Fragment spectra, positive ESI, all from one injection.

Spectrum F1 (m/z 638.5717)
341.3027 = 100 = C21H41O3+ | 339.2480 = 36 | 365.3015 = 31 = C23H41O3+ | 603.5461 = 30 | 621.2233 = 15 | 367.2532 = 15 |
569.8002 = 12 | 477.3251 = 8 | 491.4488 = 6 = C32H59O3+ (C7H17NO2 lost) | 263.3322 = 6
-> Tentative composition C39H76NO5+. It comes off at 9.8 min.

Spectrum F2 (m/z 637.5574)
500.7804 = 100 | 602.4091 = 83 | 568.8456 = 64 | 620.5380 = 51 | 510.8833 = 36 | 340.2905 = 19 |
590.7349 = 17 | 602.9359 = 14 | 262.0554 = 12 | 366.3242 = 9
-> Tentative composition C39H74NO5+. The selected precursor is its M+1 isotope peak. It comes off at 10.1 min.

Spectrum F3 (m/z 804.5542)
184.0973 = 100 = C9H14NO3+ | 668.3292 = 16 | 667.6830 = 11 | 659.3734 = 9 | 719.9543 = 7 | 757.5463 = 6 |
383.1291 = 5 | 537.1433 = 5 | 787.3187 = 5 | 617.4923 = 5
-> Tentative composition C46H79NO8P+. This scan alone may not settle the call. Confidence 0.73. It comes off at 10.4 min.

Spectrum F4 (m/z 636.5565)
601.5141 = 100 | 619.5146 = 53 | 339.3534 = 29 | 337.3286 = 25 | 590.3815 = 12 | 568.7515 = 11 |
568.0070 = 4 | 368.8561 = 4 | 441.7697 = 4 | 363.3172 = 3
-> Tentative composition C39H74NO5+. It comes off at 10.8 min.

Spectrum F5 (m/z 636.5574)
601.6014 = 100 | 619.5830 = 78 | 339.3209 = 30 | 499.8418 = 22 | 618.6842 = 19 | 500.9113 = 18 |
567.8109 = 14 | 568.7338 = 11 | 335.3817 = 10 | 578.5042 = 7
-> Likely inorganic or metal-containing ion. Confidence 0.80. It comes off at 11.8 min.

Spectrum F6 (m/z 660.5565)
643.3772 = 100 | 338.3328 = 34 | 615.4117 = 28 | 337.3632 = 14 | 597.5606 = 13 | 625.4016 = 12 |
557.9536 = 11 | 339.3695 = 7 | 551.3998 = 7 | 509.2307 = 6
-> Tentative composition C41H74NO5+. This scan alone may not settle the call. Much of the strong signal is not assigned to this ion. It comes off at 14.5 min.

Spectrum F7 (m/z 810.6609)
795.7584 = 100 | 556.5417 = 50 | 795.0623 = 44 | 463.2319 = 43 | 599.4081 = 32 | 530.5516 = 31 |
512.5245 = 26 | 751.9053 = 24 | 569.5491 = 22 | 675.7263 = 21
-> Tentative composition C51H88NO6+. Much of the strong signal is not assigned to this ion. It comes off at 19.6 min.

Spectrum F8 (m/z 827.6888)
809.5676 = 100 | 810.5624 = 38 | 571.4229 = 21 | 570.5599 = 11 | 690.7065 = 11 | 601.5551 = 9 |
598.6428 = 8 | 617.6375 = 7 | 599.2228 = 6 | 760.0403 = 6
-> Tentative composition C51H91N2O6+. This ion alone may not settle the call. Much of the strong signal is not assigned to this ion. It comes off at 20.4 min.

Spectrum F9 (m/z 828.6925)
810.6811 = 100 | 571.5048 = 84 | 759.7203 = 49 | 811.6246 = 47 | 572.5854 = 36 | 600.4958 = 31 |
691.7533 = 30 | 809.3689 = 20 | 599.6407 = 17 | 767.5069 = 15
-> A weak lead: HexCer 42:1;O3, C48H93NO9, [M+H]+. It comes off at 20.5 min.

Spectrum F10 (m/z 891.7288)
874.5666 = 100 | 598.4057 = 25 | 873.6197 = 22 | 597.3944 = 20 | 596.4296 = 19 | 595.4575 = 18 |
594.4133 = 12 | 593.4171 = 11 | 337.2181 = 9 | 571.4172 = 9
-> Tentative composition C57H96NO6+. The selected precursor is its M+1 isotope peak. It comes off at 21.0 min.

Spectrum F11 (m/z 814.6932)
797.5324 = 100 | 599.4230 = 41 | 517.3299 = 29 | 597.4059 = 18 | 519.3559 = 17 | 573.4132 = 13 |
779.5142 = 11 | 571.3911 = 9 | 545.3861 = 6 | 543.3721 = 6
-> Tentative composition C51H92NO6+. Much of the strong signal is not assigned to this ion. It comes off at 21.2 min.

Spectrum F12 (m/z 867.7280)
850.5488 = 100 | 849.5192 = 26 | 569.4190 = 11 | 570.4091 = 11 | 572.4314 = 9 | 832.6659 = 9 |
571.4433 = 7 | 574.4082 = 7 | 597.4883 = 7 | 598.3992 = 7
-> Tentative composition C55H96NO6+. The selected precursor is its M+1 isotope peak. It comes off at 21.5 min.

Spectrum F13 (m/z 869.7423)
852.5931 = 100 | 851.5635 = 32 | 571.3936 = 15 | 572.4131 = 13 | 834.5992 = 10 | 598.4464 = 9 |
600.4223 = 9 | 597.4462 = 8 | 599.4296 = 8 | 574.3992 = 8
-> Tentative composition C55H98NO6+. The selected precursor is its M+1 isotope peak. It comes off at 22.0 min.

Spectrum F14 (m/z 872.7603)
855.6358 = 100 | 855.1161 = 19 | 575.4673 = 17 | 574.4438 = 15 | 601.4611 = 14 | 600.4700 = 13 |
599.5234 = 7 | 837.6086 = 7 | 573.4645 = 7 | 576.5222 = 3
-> Tentative composition C55H100NO6+. The selected precursor is its M+2 isotope peak. It comes off at 22.8 min.

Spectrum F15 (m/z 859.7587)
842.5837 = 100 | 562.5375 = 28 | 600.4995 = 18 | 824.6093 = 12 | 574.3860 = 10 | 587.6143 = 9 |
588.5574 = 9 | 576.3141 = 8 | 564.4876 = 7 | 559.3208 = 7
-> Tentative composition C54H100NO6+. The selected precursor is its M+1 isotope peak. It comes off at 23.5 min.

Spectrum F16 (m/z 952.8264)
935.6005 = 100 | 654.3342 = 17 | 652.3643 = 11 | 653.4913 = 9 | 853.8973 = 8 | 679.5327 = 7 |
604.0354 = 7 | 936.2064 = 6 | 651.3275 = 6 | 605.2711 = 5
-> Tentative composition C61H110NO6+. This scan alone may not settle the call. Much of the strong signal is not assigned to this ion. It comes off at 24.6 min.

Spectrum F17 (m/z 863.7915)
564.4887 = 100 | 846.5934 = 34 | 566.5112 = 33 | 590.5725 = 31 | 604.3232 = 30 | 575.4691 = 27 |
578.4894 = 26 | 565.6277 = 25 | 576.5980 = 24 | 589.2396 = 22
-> Tentative composition C54H104NO6+. The selected precursor is its M+1 isotope peak. It comes off at 25.5 min.

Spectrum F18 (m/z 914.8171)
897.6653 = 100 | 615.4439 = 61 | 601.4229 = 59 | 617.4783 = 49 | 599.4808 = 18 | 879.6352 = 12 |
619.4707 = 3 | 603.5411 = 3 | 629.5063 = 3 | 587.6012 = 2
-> Tentative composition C58H108NO6+. Much of the strong signal is not assigned to this ion. It comes off at 25.7 min.

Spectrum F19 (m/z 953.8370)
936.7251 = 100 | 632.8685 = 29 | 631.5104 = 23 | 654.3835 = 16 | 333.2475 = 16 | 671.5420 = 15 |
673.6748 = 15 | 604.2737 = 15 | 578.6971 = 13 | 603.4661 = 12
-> Tentative composition C61H110NO6+. The selected precursor is its M+1 isotope peak. It comes off at 25.7 min.

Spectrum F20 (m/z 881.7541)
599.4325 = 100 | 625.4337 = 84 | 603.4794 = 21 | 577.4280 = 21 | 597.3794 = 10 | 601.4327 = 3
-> Tentative composition C55H102NaO6+. This ion alone may not settle the call. Much of the strong signal is not assigned to this ion. It comes off at 26.5 min.

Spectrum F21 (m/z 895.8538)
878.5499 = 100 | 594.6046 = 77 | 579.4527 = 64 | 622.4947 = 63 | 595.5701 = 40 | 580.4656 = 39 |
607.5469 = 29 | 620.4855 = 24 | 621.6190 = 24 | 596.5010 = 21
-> Tentative composition C56H112NO6+. The selected precursor is its M+1 isotope peak. It comes off at 27.9 min.

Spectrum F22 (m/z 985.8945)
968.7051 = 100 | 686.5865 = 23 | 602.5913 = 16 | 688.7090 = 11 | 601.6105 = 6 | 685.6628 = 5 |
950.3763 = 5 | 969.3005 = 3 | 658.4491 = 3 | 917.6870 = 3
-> Tentative composition C63H118NO6+. The selected precursor is its M+1 isotope peak. It comes off at 28.1 min.

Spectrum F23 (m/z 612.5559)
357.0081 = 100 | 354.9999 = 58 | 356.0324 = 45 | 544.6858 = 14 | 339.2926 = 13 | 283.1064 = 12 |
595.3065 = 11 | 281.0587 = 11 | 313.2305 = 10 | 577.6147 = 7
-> Tentative composition C37H74NO5+. Much of the strong signal is not assigned to this ion. It comes off at 29.6 min.

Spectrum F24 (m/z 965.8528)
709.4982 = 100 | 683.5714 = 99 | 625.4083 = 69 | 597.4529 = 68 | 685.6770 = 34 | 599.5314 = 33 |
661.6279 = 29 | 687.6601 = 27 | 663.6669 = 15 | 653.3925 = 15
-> Tentative composition C63H113O6+. This scan alone may not settle the call. Much of the strong signal is not assigned to this ion. It comes off at 30.1 min.

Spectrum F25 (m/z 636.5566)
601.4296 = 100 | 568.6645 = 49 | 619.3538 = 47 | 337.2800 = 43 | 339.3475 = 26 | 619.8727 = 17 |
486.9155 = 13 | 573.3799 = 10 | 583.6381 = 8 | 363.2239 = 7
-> Tentative composition C39H74NO5+. Much of the strong signal is not assigned to this ion. It comes off at 30.6 min.

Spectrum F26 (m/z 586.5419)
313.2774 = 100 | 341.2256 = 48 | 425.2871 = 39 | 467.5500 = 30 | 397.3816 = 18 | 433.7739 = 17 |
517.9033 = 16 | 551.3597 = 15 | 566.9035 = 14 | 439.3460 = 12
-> Ion formula C35H72NO5+; adduct and structure open. Much of the strong signal is not assigned to this ion. It comes off at 32.9 min.

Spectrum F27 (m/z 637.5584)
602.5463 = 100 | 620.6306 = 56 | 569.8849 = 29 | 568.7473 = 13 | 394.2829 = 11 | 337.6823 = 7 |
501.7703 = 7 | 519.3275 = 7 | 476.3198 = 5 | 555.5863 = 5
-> Likely inorganic or metal-containing ion. Confidence 0.65. It comes off at 34.2 min.

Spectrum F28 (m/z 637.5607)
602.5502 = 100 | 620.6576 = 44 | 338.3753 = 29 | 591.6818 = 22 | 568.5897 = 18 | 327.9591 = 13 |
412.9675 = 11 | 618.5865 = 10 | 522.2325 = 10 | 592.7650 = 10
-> Likely inorganic or metal-containing ion. Confidence 0.65. It comes off at 34.7 min.

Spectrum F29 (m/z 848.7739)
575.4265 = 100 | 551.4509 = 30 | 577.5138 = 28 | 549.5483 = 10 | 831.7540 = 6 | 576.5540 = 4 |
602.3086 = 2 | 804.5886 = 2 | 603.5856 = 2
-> Tentative composition C53H102NO6+. Much of the strong signal is not assigned to this ion. It comes off at 34.9 min.

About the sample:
Organism: Mus musculus
Mass spectrometer: LTQ-FT Thermo Scientific
Sample metadata: method: TG positive mode LC-MS, LTQ ion trap; material: hepatocyte lipid droplets; treatment: fasted, normal chow diet; genotype: wild type
Study: MetaboLights MTBLS26 - GNPS Lipidomic analysis of lipid droplets from murine hepatocytes reveals distinct signatures for nutritional stress.
Repository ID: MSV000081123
